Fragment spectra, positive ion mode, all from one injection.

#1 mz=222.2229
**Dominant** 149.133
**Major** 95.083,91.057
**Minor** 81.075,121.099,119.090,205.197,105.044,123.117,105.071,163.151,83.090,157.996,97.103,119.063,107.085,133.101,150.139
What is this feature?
Composition C15H28N+; not identified further. This scan alone may not settle the call. Some main peaks are unassigned, so the spectrum may be mixed. RT = 1.7 min

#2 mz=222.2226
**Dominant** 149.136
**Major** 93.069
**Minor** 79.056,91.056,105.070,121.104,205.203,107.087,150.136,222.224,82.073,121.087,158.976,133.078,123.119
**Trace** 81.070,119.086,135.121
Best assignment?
Composition C15H28N+; not identified further. This scan alone may not settle the call. Some main peaks are unassigned, so the spectrum may be mixed. RT = 1.7 min

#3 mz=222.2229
**Dominant** 149.134 [C11H17+ (C4H11N lost)]
**Major** 105.070 [C8H9+],107.088 [C8H11+],81.070 [C6H9+],91.056 [C7H7+],205.194
**Minor** 121.102 [C9H13+],150.134,109.101 [C8H13+],105.118,122.040,95.049,105.043,122.056,80.060,95.084,93.069 [C7H9+],163.153
Which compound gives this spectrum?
Composition C15H28N+; not identified further. This scan alone may not settle the call. Estimated probability 0.97. RT = 1.8 min

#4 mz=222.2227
**Dominant** 149.134 [C11H17+ (C4H11N lost)]
**Major** 91.054 [C7H7+]
**Minor** 93.068,107.087 [C8H11+],121.104,81.072,205.196 [C15H25+ (NH3 lost)],123.117 [C9H15+ (C6H13N lost)],105.042,79.059,105.068,83.086 [C6H11+],119.089,77.041,110.107,222.226,163.145,106.076
What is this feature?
Composition C15H28N+; not identified further. This scan alone may not settle the call. Estimated probability 0.97. RT = 1.8 min

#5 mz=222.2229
**Dominant** 149.135,91.055 [C7H7+]
**Major** 107.086 [C8H11+],93.071 [C7H9+],121.102 [C9H13+],205.195 [C15H25+ (NH3 lost)]
**Minor** 79.057,81.071 [C6H9+],222.223 [C15H28N+ precursor],122.101,95.087 [C7H11+],105.050,94.078,123.011,135.122,109.104,77.039 [C6H5+],119.058
What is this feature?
Composition C15H28N+; not identified further. Estimated probability 0.99. RT = 1.8 min

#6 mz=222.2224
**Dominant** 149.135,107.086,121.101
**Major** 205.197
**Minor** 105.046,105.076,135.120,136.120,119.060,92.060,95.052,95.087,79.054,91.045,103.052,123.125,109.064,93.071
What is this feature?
Composition C15H28N+; not identified further. This scan alone may not settle the call. Some main peaks are unassigned, so the spectrum may be mixed. RT = 1.8 min

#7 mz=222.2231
**Dominant** 149.134 [C11H17+ (C4H11N lost)]
**Minor** 205.199,107.086 [C8H11+],109.104,91.051,121.105,105.048,105.070 [C8H9+],93.071 [C7H9+],95.084,81.064,90.951,92.063
**Trace** 135.961,123.083,176.981,123.117 [C9H15+ (C6H13N lost)],122.108
Annotation?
Composition C15H28N+; not identified further. This scan alone may not settle the call. Estimated probability 0.97. RT = 1.8 min

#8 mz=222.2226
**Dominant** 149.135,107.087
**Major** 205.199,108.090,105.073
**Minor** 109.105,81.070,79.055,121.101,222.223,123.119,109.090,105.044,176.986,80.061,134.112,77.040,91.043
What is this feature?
Composition C15H28N+; not identified further. This scan alone may not settle the call. Some main peaks are unassigned, so the spectrum may be mixed. RT = 1.8 min

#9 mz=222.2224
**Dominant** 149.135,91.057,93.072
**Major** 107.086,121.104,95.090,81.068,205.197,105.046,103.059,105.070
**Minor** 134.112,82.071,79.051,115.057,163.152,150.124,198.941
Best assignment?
Composition C15H28N+; not identified further. This scan alone may not settle the call. RT = 1.8 min

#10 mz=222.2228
**Dominant** 149.134 [C11H17+ (C4H11N lost)],107.086 [C8H11+]
**Major** 93.070 [C7H9+],205.195 [C15H25+ (NH3 lost)],105.046
**Minor** 109.104,150.139,92.059,95.047,123.116 [C9H15+ (C6H13N lost)],162.139,105.070 [C8H9+],163.153,134.083,119.058,81.051,108.091,91.058
Which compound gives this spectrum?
Composition C15H28N+; not identified further. This scan alone may not settle the call. Estimated probability 0.97. RT = 1.9 min

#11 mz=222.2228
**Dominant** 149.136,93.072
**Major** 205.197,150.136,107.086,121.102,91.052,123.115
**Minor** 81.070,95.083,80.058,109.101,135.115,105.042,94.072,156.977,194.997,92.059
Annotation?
Composition C15H28N+; not identified further. This scan alone may not settle the call. RT = 1.9 min

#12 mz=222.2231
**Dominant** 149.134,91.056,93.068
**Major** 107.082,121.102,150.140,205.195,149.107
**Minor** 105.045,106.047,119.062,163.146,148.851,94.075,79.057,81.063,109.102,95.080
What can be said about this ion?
Composition C15H28N+; not identified further. This scan alone may not settle the call. RT = 1.9 min

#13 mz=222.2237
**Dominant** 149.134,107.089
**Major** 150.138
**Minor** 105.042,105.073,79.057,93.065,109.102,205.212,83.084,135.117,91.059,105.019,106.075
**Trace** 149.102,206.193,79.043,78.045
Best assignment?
Composition C15H28N+; not identified further. This scan alone may not settle the call. Some main peaks are unassigned, so the spectrum may be mixed. RT = 2.0 min

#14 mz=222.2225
**Dominant** 149.135 [C11H17+ (C4H11N lost)]
**Major** 107.085 [C8H11+],121.102 [C9H13+],205.199,222.219
**Minor** 123.116 [C9H15+ (C6H13N lost)],105.047,93.069,105.071 [C8H9+],95.050,124.120,150.138,163.151,81.066,106.046,79.045,135.126,184.921
Best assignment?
Composition C15H28N+; not identified further. This scan alone may not settle the call. Estimated probability 0.95. RT = 2.0 min

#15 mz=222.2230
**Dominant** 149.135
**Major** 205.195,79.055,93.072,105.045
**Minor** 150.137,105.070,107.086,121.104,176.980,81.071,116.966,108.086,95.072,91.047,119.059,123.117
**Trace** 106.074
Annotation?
Composition C15H28N+; not identified further. This scan alone may not settle the call. Some main peaks are unassigned, so the spectrum may be mixed. RT = 2.0 min

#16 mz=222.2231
**Dominant** 149.134 [C11H17+ (C4H11N lost)]
**Major** 119.061,93.071 [C7H9+],91.056 [C7H7+],205.197 [C15H25+ (NH3 lost)]
**Minor** 92.059,105.046,107.087 [C8H11+],222.221 [C15H28N+ precursor],123.120,149.021,79.055 [C6H7+],165.073,135.118 [C10H15+ (C5H13N lost)],121.092,106.062,205.168,119.087 [C9H11+]
Identity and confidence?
Composition C15H28N+; not identified further. This scan alone may not settle the call. Estimated probability 0.97. RT = 2.1 min

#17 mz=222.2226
**Dominant** 149.134 [C11H17+ (C4H11N lost)]
**Major** 205.194 [C15H25+ (NH3 lost)],91.055 [C7H7+],107.085 [C8H11+]
**Minor** 105.072,121.103 [C9H13+],193.127,93.068,99.050,119.084,163.156,150.136,105.039,81.076,153.060,207.100,135.125,109.064
Annotation?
Composition C15H28N+; not identified further. This scan alone may not settle the call. Estimated probability 0.97. RT = 2.2 min

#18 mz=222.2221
**Dominant** 149.134 [C11H17+ (C4H11N lost)]
**Major** 121.105
**Minor** 93.071 [C7H9+],105.066,95.082,92.059,79.054 [C6H7+],205.178,105.043,82.063,123.097,109.102 [C8H13+],124.121,109.057,106.072,119.061,95.052,158.975
Annotation?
Composition C15H28N+; not identified further. This scan alone may not settle the call. Estimated probability 0.97. RT = 2.3 min

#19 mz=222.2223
**Dominant** 149.132 [C11H17+ (C4H11N lost)],91.054 [C7H7+]
**Major** 107.084,205.195 [C15H25+ (NH3 lost)],81.068,105.072 [C8H9+],93.072 [C7H9+]
**Minor** 163.151,135.120,106.074,150.135,95.080,205.144,123.117 [C9H15+ (C6H13N lost)],119.057,134.107,79.060,121.102 [C9H13+]
What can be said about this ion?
Composition C15H28N+; not identified further. This scan alone may not settle the call. Estimated probability 0.97. RT = 2.3 min

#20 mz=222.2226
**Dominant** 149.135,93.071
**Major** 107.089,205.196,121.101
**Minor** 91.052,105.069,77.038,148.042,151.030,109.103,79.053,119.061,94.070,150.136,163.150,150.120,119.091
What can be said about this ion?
Composition C15H28N+; not identified further. This scan alone may not settle the call. Some main peaks are unassigned, so the spectrum may be mixed. RT = 2.3 min

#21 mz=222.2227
**Dominant** 149.134 [C11H17+ (C4H11N lost)],107.084
**Major** 91.052,79.057,93.069 [C7H9+],121.100 [C9H13+],105.045,205.192
**Minor** 135.117 [C10H15+ (C5H13N lost)],123.117 [C9H15+ (C6H13N lost)],94.076,109.102 [C8H13+],81.071 [C6H9+],92.042,81.060,77.039 [C6H5+],105.068,222.220
Annotation?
Composition C15H28N+; not identified further. This scan alone may not settle the call. Estimated probability 0.97. RT = 2.3 min

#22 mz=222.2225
**Dominant** 149.133 [C11H17+ (C4H11N lost)]
**Major** 205.197 [C15H25+ (NH3 lost)],107.083,105.071 [C8H9+]
**Minor** 93.068,121.106,95.050,81.071 [C6H9+],105.048,91.051,106.850,103.056,95.085 [C7H11+]
**Trace** 148.142,80.057,133.074,206.199
Best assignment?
Composition C15H28N+; not identified further. This scan alone may not settle the call. Estimated probability 0.98. RT = 2.3 min

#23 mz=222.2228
**Dominant** 149.136,107.087 [C8H11+]
**Major** 93.069 [C7H9+],105.073,91.055 [C7H7+],121.102 [C9H13+],123.116 [C9H15+ (C6H13N lost)],81.070 [C6H9+],135.121,205.199
**Minor** 109.097,222.223 [C15H28N+ precursor],133.084,79.055 [C6H7+],95.050,106.045,178.085,92.059
Identity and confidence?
Composition C15H28N+; not identified further. This scan alone may not settle the call. Estimated probability 0.97. RT = 2.4 min

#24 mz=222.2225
**Dominant** 149.134 [C11H17+ (C4H11N lost)],107.087 [C8H11+]
**Major** 91.058
**Minor** 93.072 [C7H9+],205.199,79.052,109.100,121.100,105.043,77.041,123.122,81.074,103.086,83.088,94.074
**Trace** 222.220,150.138,122.109
Best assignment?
Composition C15H28N+; not identified further. This scan alone may not settle the call. Estimated probability 0.97. RT = 2.4 min

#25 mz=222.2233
**Dominant** 149.135,107.085 [C8H11+],93.069,121.102 [C9H13+]
**Major** 79.054 [C6H7+],119.087 [C9H11+],108.088
**Minor** 109.103 [C8H13+],205.200,150.139,136.126,123.117 [C9H15+ (C6H13N lost)],91.055 [C7H7+],120.091,95.050,163.145,105.069 [C8H9+],135.122
What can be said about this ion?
Composition C15H28N+; not identified further. Estimated probability 0.99. RT = 2.4 min

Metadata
Mass spectrometer: Maxis II HD
Run type: standard
Material: eicosanoid lipid standards
Data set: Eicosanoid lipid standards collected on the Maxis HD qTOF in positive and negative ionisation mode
Tags: Eicosanoids, Lipids
